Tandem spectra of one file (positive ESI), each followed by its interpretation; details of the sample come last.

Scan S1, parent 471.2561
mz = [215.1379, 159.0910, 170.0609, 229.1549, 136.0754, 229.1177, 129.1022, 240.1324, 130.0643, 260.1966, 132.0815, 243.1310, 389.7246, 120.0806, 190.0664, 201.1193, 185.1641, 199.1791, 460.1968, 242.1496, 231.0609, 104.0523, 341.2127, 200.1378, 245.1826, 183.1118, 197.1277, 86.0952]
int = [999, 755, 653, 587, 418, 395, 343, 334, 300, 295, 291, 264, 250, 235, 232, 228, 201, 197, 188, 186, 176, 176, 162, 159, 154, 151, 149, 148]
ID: Best ion formula, uncertain: C20H35N6O7+. The call may need more than this one scan. (p = 0.60). Elutes at 216 s.
Fragment ions: 120.0806 C8H10N+ | 129.1022 C6H13N2O+ | 130.0643 C9H8N+ | 132.0815 C9H10N+ | 136.0754 C8H10NO+ | 159.0910 C10H11N2+ | 183.1118 C9H15N2O2+ | 185.1641 C10H21N2O+ | 197.1277 C10H17N2O2+ | 215.1379 C10H19N2O3+ | 229.1177 C10H17N2O4+ | 229.1549 C11H21N2O3+ | 242.1496 C11H20N3O3+ | 243.1310 C9H17N5O3+• | 260.1966 C12H26N3O3+ | 341.2127 C11H29N6O6+
Candidates for C20H34N6O7 [M+H]+, with the chance of each: CC(C)CC(NC(=O)C(CCC(N)=O)NC(=O)C1CCCN1C(=O)C(N)CC(N)=O)C(=O)O (in silico) (0.06) | CCC(C)C(NC(=O)C(CCC(N)=O)NC(=O)C1CCCN1C(=O)C(N)CC(N)=O)C(=O)O (in silico) (0.04) | other (0.90)

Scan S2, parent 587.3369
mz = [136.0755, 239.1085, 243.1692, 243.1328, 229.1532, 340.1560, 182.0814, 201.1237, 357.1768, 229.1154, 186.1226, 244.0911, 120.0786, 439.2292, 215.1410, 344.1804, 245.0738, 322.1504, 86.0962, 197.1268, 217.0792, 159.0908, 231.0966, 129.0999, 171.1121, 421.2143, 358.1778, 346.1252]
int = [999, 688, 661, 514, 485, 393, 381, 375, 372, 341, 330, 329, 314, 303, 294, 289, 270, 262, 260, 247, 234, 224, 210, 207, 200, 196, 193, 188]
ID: Low-mass fragments fit 159.0908 C10H11N2+, 136.0755 C8H10NO+, 86.0962 C5H12N+. Elutes at 213 s.

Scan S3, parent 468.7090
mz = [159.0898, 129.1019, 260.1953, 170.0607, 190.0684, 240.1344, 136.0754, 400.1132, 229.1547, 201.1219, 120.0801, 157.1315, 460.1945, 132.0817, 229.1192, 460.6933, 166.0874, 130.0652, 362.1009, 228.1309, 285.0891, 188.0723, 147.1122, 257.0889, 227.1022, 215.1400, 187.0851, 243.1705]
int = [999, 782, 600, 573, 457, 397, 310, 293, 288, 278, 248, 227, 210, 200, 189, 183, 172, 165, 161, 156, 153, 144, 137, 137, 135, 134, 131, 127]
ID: Low-mass fragments fit 147.1122 C6H15N2O2+, 136.0754 C8H10NO+, 130.0652 C9H8N+, 120.0801 C8H10N+. Elutes at 215 s.

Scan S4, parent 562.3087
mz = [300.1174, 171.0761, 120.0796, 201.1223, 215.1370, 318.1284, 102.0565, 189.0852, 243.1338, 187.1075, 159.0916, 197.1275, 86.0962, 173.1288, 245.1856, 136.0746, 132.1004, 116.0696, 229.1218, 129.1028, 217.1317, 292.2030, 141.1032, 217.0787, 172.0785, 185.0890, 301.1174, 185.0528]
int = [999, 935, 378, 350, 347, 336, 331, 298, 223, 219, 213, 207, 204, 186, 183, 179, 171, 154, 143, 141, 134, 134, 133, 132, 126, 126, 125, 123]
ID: Best ion formula, uncertain: C24H44N5O10+. (p = 0.72). Elutes at 212 s.
Fragment ions: 86.0962 C5H12N+ | 116.0696 C5H10NO2+ | 120.0796 C8H10N+ | 129.1028 C6H13N2O+ | 136.0746 C8H10NO+ | 159.0916 C10H11N2+ | 171.0761 C7H11N2O3+ | 173.1288 C8H17N2O2+ | 187.1075 C8H15N2O3+ | 197.1275 C10H17N2O2+ | 201.1223 C9H17N2O3+ | 217.1317 C11H15N5+• | 229.1218 C15H17O2+ | 243.1338 C11H19N2O4+ | 245.1856 C12H25N2O3+ | 292.2030 C18H28O3+• | 300.1174 C12H18N3O6+ | 301.1174 C16H17N2O4+ | 318.1284 C12H20N3O7+

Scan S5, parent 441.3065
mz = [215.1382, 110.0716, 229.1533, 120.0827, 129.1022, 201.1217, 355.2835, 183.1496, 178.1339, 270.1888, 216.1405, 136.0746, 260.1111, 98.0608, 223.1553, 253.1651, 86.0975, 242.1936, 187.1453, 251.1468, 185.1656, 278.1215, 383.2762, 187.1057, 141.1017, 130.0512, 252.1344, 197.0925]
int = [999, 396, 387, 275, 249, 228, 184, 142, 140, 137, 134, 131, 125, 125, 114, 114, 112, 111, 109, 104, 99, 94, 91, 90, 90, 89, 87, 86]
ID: Ion C22H41N4O5+, likely [M+H]+ of C22H40N4O5; structure open. This scan alone may not settle the call. (p = 0.91). Elutes at 217 s.
Fragment ions: 98.0608 C5H8NO+ | 110.0716 C5H8N3+ | 129.1022 C6H13N2O+ | 136.0746 C8H10NO+ | 141.1017 C7H13N2O+ | 178.1339 C10H16N3+ | 183.1496 C10H19N2O+ | 197.0925 C9H13N2O3+ | 215.1382 C10H19N2O3+ | 223.1553 C11H19N4O+ | 229.1533 C11H21N2O3+ | 252.1344 C12H18N3O3+ | 253.1651 C12H21N4O2+ | 260.1111 C9H16N4O5+•

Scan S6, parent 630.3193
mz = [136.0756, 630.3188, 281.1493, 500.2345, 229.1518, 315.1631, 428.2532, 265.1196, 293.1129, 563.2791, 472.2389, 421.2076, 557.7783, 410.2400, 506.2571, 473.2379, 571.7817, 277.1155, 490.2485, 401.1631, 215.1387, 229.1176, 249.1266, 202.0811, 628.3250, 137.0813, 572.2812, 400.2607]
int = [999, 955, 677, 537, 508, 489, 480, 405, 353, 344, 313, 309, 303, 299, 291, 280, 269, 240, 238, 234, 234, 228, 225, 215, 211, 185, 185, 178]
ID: Low-mass fragments fit 136.0756 C8H10NO+. Elutes at 218 s.

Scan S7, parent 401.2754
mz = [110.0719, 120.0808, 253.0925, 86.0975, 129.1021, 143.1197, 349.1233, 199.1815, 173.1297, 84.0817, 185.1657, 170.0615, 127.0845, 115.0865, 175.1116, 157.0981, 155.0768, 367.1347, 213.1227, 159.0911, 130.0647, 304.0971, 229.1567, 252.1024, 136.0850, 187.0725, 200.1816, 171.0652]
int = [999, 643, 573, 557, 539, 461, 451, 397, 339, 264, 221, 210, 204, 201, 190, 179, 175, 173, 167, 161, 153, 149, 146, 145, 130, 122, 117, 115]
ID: Best ion formula, uncertain: C19H37N4O5+. Elutes at 219 s.

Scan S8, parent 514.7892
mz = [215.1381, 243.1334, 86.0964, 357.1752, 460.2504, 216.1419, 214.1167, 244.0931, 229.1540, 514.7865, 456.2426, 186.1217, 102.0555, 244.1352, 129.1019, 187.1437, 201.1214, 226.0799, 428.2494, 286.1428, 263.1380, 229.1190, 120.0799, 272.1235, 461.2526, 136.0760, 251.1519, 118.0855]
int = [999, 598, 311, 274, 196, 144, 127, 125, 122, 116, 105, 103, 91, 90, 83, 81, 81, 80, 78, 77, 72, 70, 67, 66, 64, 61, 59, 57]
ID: Low-mass fragments fit 136.0760 C8H10NO+, 129.1019 C6H13N2O+, 120.0799 C8H10N+, 118.0855 C5H12NO2+, 102.0555 C4H8NO2+, 86.0964 C5H12N+. Elutes at 214 s.

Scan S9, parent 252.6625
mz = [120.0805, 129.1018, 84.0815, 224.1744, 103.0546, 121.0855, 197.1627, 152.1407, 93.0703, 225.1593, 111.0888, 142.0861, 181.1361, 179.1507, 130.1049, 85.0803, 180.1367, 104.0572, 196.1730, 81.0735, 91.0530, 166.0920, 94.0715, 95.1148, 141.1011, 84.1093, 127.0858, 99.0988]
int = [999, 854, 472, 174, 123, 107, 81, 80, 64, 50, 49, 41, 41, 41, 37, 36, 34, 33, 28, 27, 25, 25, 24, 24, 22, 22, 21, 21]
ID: Unassigned. Elutes at 218 s.

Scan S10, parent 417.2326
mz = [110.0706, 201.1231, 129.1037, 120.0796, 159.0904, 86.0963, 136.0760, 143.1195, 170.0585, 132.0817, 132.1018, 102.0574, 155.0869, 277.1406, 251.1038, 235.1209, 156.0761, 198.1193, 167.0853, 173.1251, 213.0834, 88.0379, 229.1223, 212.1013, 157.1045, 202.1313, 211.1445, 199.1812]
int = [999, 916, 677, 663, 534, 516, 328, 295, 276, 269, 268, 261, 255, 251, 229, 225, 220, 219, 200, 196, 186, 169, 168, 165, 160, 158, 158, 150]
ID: Low-mass fragments fit 156.0761 C6H10N3O2+, 136.0760 C8H10NO+, 132.1018 C6H14NO2+, 110.0706 C5H8N3+, 86.0963 C5H12N+. Elutes at 217 s.

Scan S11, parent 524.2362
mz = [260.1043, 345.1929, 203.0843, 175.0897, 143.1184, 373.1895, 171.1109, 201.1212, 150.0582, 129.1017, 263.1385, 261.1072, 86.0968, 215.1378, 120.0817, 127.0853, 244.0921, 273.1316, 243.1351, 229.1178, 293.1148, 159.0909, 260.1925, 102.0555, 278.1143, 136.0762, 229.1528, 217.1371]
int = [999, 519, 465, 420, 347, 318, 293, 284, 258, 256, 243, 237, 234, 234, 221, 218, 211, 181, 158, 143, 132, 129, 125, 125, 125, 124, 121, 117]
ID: Low-mass fragments fit 159.0909 C10H11N2+, 143.1184 C7H15N2O+, 136.0762 C8H10NO+, 102.0555 C4H8NO2+, 86.0968 C5H12N+. Elutes at 214 s.

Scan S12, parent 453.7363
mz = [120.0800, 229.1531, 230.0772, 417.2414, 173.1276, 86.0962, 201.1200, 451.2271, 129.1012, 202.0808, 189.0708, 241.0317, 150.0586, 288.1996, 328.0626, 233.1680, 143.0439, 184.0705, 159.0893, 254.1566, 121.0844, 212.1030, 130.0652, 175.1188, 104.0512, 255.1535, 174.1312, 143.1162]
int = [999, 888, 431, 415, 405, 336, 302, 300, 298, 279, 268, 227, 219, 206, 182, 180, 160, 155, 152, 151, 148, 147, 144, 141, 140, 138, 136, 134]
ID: Low-mass fragments fit 130.0652 C9H8N+, 120.0800 C8H10N+, 86.0962 C5H12N+. Elutes at 215 s.

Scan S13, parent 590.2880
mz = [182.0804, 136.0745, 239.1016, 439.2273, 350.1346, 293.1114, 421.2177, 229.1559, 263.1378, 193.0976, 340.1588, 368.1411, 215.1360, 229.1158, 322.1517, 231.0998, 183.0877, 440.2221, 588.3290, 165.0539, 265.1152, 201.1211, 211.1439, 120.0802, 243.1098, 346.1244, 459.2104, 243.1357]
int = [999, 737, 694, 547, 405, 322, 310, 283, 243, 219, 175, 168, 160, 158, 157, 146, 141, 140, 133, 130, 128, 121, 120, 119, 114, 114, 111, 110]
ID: Low-mass fragments fit 120.0802 C8H10N+. Elutes at 214 s.

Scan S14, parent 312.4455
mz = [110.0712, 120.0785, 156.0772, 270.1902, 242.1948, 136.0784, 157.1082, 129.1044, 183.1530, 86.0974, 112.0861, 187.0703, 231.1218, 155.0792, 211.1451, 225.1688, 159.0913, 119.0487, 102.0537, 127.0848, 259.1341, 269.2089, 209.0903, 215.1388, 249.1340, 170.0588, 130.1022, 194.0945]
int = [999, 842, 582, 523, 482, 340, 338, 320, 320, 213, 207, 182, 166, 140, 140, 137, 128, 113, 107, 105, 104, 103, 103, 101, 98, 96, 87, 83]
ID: Low-mass fragments fit 112.0861 C5H10N3+. Elutes at 213 s.

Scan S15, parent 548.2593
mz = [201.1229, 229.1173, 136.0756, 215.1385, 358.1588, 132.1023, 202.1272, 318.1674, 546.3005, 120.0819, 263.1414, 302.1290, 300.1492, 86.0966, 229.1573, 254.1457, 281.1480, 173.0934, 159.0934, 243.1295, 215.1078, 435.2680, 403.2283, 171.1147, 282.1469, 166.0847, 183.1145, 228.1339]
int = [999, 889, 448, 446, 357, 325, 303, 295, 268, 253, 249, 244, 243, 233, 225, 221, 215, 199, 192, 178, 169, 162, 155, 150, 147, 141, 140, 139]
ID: Low-mass fragments fit 136.0756 C8H10NO+, 132.1023 C6H14NO2+, 86.0966 C5H12N+. Elutes at 215 s.

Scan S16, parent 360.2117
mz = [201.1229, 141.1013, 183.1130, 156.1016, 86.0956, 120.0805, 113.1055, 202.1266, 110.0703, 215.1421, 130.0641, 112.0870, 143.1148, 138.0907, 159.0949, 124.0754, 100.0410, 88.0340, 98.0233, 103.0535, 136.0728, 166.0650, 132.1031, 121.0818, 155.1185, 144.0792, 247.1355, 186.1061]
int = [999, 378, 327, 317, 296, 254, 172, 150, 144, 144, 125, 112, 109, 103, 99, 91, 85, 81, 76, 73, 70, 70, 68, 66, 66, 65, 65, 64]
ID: Best ion formula, uncertain: C16H30N3O6+. (p = 0.56). Elutes at 214 s.
Fragment ions: 86.0956 C5H12N+ | 98.0233 C4H4NO2+ | 103.0535 C8H7+ | 110.0703 C5H8N3+ | 112.0870 C5H10N3+ | 120.0805 C8H10N+ | 124.0754 C7H10NO+ | 130.0641 C9H8N+ | 138.0907 C8H12NO+ | 141.1013 C7H13N2O+ | 155.1185 C8H15N2O+ | 156.1016 C8H14NO2+ | 166.0650 C12H8N+ | 183.1130 C9H15N2O2+ | 201.1229 C9H17N2O3+ | 215.1421 C15H19O+
Candidates for C16H29N3O6 [M+H]+, with the chance of each: Asp-Ile-Leu, CCC(C)C(NC(=O)C(N)CC(=O)O)C(=O)NC(CC(C)C)C(=O)O (0.14) | Asp-Ile-Ile, CCC(C)C(NC(=O)C(NC(=O)C(N)CC(=O)O)C(C)CC)C(=O)O (0.09) | Asp-Leu-Leu, CC(C)CC(NC(=O)C(CC(C)C)NC(=O)C(N)CC(=O)O)C(=O)O (0.06) | Leu-Asp-Leu, CC(C)CC(N)C(=O)NC(CC(=O)O)C(=O)NC(CC(C)C)C(=O)O (0.06) | Asp-Leu-Ile, CCC(C)C(NC(=O)C(CC(C)C)NC(=O)C(N)CC(=O)O)C(=O)O (0.05) | other (0.60)

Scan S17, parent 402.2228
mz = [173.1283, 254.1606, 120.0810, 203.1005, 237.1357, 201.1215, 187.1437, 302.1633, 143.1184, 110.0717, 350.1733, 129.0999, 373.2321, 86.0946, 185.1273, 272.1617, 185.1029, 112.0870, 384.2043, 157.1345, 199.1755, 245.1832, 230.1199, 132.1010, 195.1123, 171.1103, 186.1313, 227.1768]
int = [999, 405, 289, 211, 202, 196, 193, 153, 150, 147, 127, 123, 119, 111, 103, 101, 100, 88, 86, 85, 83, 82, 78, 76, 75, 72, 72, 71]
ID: Best ion formula, uncertain: C18H32N3O7+. This scan alone may not settle the call. (p = 0.79). Elutes at 212 s.
Fragment ions: 110.0717 C5H8N3+ | 112.0870 C5H10N3+ | 120.0810 C8H10N+ | 132.1010 C6H14NO2+ | 143.1184 C7H15N2O+ | 173.1283 C8H17N2O2+ | 185.1273 C9H17N2O2+ | 187.1437 C9H19N2O2+ | 195.1123 C10H15N2O2+ | 237.1357 C13H19NO3+• | 254.1606 C10H24NO6+ | 302.1633 C17H22N2O3+•

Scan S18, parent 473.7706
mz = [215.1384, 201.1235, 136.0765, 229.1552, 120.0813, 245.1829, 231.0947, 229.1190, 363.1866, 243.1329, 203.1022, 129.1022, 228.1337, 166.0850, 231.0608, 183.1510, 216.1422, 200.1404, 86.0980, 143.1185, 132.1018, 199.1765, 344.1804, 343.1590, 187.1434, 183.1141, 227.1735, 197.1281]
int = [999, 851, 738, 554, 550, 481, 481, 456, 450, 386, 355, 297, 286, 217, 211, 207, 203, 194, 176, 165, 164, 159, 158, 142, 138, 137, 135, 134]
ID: Low-mass fragments fit 132.1018 C6H14NO2+, 129.1022 C6H13N2O+, 120.0813 C8H10N+. Elutes at 212 s.

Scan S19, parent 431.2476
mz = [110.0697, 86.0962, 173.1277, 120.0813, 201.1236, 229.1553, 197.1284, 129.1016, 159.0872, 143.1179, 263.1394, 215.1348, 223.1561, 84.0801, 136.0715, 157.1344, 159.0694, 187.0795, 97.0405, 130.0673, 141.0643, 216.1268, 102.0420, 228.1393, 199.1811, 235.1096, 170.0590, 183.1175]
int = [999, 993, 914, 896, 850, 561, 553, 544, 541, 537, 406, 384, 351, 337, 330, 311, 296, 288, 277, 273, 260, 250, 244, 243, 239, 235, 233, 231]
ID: Low-mass fragments fit 143.1179 C7H15N2O+, 120.0813 C8H10N+, 86.0962 C5H12N+, 84.0801 C5H10N+. Elutes at 213 s.

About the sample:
Source: Homo sapiens
Instrument: maXis
Study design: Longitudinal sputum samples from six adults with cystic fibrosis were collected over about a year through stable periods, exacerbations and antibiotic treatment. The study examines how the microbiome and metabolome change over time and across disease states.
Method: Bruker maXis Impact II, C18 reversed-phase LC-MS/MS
Clinical group: cystic fibrosis
Material: sputum
Extract: ethyl acetate and methanol
Study: Longitudinal CF Sputum Samples
